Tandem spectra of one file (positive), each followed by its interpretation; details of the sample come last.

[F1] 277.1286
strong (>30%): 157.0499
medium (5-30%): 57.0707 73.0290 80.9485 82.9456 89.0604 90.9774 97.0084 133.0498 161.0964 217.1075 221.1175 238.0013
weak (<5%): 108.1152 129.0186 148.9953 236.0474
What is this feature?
[M+H]+ of C12H20O7, probably Triethyl citrate, CCOC(=O)CC(O)(CC(=O)OCC)C(=O)OCC. Likely class: Carboxylic acids and derivatives. (p = 0.84). Observed at 100 s. Collision energy 27.5.
Candidates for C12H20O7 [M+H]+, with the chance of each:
Triethyl citrate, CCOC(=O)CC(O)(CC(=O)OCC)C(=O)OCC (84%)
something else (16%)
Annotated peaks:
57.0707 = C4H9+
73.0290 = C3H5O2+
89.0604 = C4H9O2+ from *CC(=O)OCC
129.0186 = C5H5O4+
133.0498 = C5H9O4+
157.0499 = C7H9O4+
161.0964 = C11H13O+
217.1075 = C10H17O5+ loss of C2H4O2

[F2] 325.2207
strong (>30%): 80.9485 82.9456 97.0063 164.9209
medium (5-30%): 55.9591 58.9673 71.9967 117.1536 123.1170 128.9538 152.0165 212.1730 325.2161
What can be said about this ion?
The ion is C18H30NO4+. The selected precursor is its M+1 isotope peak. Observed at 189 s. Collision energy 27.5.

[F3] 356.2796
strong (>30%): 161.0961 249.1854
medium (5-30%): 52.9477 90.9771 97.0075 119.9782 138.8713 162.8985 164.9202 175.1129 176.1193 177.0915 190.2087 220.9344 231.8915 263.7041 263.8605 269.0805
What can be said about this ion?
Ranked ion formulas (unconfirmed): C20H38NO4+ (score 0.09, explains 20%). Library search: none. Observed at 299 s. Collision energy 27.5.

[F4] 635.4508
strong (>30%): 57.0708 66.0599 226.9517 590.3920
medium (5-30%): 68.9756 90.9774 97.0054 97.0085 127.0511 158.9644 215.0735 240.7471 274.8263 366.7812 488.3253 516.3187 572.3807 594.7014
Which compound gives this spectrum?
Small ions: 127.0511 C5H7N2O2+, 57.0708 C4H9+. No confident formula. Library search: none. Observed at 397 s. Collision energy 27.5.

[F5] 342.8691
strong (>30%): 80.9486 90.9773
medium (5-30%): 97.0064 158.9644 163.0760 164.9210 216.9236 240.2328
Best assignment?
Reads as inorganic or metal-containing ion. (p = 0.80). Observed at 592 s. Collision energy 27.5.

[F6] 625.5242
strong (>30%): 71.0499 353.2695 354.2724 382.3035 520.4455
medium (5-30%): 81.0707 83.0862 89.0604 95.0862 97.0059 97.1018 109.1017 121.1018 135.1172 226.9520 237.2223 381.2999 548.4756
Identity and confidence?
The ion is C37H70NO6+. Likely class: Glycerolipids. The selected precursor is its M+1 isotope peak. (p = 0.93). Observed at 680 s. Collision energy 27.5.

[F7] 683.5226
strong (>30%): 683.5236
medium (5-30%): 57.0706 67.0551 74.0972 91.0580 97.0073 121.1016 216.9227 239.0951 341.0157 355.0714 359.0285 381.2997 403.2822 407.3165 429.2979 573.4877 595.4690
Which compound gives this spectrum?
The ion is C41H72NaO6+. Another ion of the same compound would help confirm this. Observed at 764 s. Collision energy 27.5.

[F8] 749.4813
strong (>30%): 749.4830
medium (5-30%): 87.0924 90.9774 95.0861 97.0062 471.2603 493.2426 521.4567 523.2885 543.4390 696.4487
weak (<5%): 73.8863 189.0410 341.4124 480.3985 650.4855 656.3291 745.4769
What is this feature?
Small ions: 95.0861 C7H11+, 87.0924 C4H11N2+. No confident formula. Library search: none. Observed at 778 s. Collision energy 27.5.

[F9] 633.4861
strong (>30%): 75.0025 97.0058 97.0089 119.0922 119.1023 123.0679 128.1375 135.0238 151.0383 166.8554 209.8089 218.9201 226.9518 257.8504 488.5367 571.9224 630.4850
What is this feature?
The ion is C37H70KO5+. Another ion of the same compound would help confirm this. Much of the strong signal is not assigned to this ion. Observed at 813 s. Collision energy 27.5.

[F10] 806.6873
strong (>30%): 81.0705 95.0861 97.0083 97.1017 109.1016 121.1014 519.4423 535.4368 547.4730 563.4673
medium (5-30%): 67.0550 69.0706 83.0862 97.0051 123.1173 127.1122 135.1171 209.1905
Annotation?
Tentative composition C49H92NO7+. (p = 0.55). Observed at 821 s. Collision energy 27.5.
Annotated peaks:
67.0550 = C5H7+
69.0706 = C5H9+
81.0705 = C6H9+
83.0862 = C6H11+
95.0861 = C7H11+
97.1017 = C7H13+
109.1016 = C8H13+
121.1014 = C9H13+
123.1173 = C9H15+
127.1122 = C8H15O+
135.1171 = C10H15+
209.1905 = C14H25O+
519.4423 = C33H59O4+
535.4368 = C33H59O5+
547.4730 = C35H63O4+
563.4673 = C35H63O5+

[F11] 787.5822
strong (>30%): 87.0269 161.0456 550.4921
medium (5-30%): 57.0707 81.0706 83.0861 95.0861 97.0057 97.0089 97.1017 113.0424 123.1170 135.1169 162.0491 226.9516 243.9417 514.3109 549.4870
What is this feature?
Tentative composition C46H84KO7+. Observed at 832 s. Collision energy 27.5.
Annotated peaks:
57.0707 = C4H9+
81.0706 = C6H9+
83.0861 = C6H11+
95.0861 = C7H11+
97.0057 = C3H6KO+
97.1017 = C7H13+
123.1170 = C9H15+
135.1169 = C10H15+
161.0456 = C6H9O5+
550.4921 = C37H67K+•

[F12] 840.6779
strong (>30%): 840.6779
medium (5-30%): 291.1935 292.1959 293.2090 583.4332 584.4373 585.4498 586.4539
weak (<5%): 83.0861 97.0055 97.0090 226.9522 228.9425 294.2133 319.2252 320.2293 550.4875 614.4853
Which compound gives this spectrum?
Tentative composition C51H92NaO7+. The selected precursor is its M+1 isotope peak. Observed at 880 s. Collision energy 27.5.

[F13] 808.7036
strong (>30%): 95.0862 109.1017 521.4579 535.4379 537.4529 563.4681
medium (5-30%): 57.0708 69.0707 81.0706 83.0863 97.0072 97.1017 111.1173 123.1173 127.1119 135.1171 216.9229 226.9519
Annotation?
Tentative composition C49H94NO7+. Observed at 894 s. Collision energy 27.5.
Annotated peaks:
57.0708 = C4H9+
69.0707 = C5H9+
81.0706 = C6H9+
83.0863 = C6H11+
95.0862 = C7H11+
97.1017 = C7H13+
109.1017 = C8H13+
111.1173 = C8H15+
123.1173 = C9H15+
127.1119 = C8H15O+
135.1171 = C10H15+
521.4579 = C33H61O4+
535.4379 = C33H59O5+
537.4529 = C33H61O5+
563.4681 = C35H63O5+

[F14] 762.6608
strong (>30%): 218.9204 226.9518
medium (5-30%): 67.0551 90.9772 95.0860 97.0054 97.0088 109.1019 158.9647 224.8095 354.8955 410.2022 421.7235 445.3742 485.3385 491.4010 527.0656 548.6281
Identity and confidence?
Small ions: 109.1019 C8H13+, 95.0860 C7H11+, 67.0551 C5H7+. No confident formula. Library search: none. Observed at 906 s. Collision energy 27.5.

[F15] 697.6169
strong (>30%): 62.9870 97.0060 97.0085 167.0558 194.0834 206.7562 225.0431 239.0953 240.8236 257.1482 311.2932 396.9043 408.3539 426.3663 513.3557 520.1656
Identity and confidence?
The ion is C42H82NO6+. The selected precursor is its M+1 isotope peak. Observed at 907 s. Collision energy 27.5.

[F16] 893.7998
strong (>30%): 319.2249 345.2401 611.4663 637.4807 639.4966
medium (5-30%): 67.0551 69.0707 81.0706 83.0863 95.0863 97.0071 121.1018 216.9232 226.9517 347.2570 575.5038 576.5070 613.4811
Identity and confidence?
Small ions: 121.1018 C9H13+, 95.0863 C7H11+, 83.0863 C6H11+, 81.0706 C6H9+, 69.0707 C5H9+, 67.0551 C5H7+. No confident formula. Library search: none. Observed at 945 s. Collision energy 27.5.

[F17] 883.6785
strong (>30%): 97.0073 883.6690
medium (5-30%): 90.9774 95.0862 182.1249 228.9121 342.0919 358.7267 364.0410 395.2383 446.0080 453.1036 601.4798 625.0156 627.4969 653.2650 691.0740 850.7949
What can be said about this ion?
The ion is C53H96KO7+. Another ion of the same compound would help confirm this. Observed at 969 s. Collision energy 27.5.

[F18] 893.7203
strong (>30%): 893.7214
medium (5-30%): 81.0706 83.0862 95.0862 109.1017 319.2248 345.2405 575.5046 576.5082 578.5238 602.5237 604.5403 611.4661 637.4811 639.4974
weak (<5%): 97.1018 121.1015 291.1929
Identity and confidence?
Tentative composition C55H98NaO7+. Observed at 990 s. Collision energy 27.5.
Annotated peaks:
81.0706 = C6H9+
83.0862 = C6H11+
95.0862 = C7H11+
97.1018 = C7H13+
109.1017 = C8H13+
121.1015 = C9H13+
319.2248 = C18H32NaO3+
345.2405 = C20H34NaO3+
611.4661 = C37H64NaO5+
637.4811 = C39H66NaO5+
639.4974 = C39H68NaO5+
893.7214 = precursor

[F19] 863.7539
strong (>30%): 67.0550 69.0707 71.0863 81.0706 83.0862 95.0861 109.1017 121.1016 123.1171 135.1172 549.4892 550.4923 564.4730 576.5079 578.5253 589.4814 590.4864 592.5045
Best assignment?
The ion is C53H100NO7+. Likely class: Glycerolipids. The selected precursor is its M+1 isotope peak. (p = 0.93). Observed at 993 s. Collision energy 27.5.

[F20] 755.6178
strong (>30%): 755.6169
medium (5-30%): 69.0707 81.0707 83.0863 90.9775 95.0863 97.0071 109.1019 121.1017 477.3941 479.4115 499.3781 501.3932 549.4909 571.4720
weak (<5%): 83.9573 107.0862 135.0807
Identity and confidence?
Tentative composition C46H84NaO6+. Observed at 1014 s. Collision energy 27.5.
Annotated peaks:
69.0707 = C5H9+
81.0707 = C6H9+
83.0863 = C6H11+
95.0863 = C7H11+
107.0862 = C8H11+
109.1019 = C8H13+
121.1017 = C9H13+
135.0807 = C9H11O+
499.3781 = C30H52NaO4+
501.3932 = C30H54NaO4+
549.4909 = C35H65O4+
755.6169 = precursor

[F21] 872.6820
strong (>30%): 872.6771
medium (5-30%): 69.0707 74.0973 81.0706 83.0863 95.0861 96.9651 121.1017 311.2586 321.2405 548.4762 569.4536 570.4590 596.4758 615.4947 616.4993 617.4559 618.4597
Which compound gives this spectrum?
Tentative composition C55H92NaO6+. The selected precursor is its M+1 isotope peak. Observed at 1032 s. Collision energy 27.5.

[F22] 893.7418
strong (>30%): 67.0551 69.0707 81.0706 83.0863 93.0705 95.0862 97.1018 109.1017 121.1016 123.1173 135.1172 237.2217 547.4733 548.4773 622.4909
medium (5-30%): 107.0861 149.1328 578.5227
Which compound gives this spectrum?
Tentative composition C57H98NO6+. The spectrum may be mixed. Observed at 1046 s. Collision energy 27.5.

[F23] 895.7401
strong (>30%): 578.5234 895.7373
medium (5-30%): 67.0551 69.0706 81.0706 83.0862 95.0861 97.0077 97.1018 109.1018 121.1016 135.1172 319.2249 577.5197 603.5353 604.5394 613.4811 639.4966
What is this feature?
Tentative composition C55H100NaO7+. (p = 0.53). Observed at 1052 s. Collision energy 27.5.
Annotated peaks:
67.0551 = C5H7+
69.0706 = C5H9+
81.0706 = C6H9+
83.0862 = C6H11+
95.0861 = C7H11+
97.1018 = C7H13+
109.1018 = C8H13+
121.1016 = C9H13+
135.1172 = C10H15+
319.2249 = C18H32NaO3+
613.4811 = C37H66NaO5+
639.4966 = C39H68NaO5+
895.7373 = precursor

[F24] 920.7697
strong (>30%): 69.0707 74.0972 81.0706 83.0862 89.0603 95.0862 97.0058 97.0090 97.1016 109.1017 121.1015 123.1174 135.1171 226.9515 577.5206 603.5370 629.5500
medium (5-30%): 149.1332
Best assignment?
Tentative composition C59H102NO6+. (p = 0.79). Observed at 1052 s. Collision energy 27.5.
Annotated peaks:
69.0707 = C5H9+
81.0706 = C6H9+
83.0862 = C6H11+
95.0862 = C7H11+
97.1016 = C7H13+
109.1017 = C8H13+
121.1015 = C9H13+
123.1174 = C9H15+
135.1171 = C10H15+
149.1332 = C11H17+
577.5206 = C37H69O4+
603.5370 = C39H71O4+

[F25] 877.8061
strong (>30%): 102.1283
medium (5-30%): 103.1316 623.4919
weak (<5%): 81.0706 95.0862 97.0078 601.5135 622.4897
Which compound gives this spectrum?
Tentative composition C55H106NO6+. The selected precursor is its M+1 isotope peak. (p = 0.80). Observed at 1113 s. Collision energy 27.5.

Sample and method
Organism: Homo sapiens
Instrument: Thermo Q Exactive Orbitrap
Run details: treatment: adipogenic differentiation cocktail; method: hexane phase; reversed phase C18; positive mode; time: day 12; strain: TERT-hWA; extract: hexane phase; material: Adipocyte spheroids
Title: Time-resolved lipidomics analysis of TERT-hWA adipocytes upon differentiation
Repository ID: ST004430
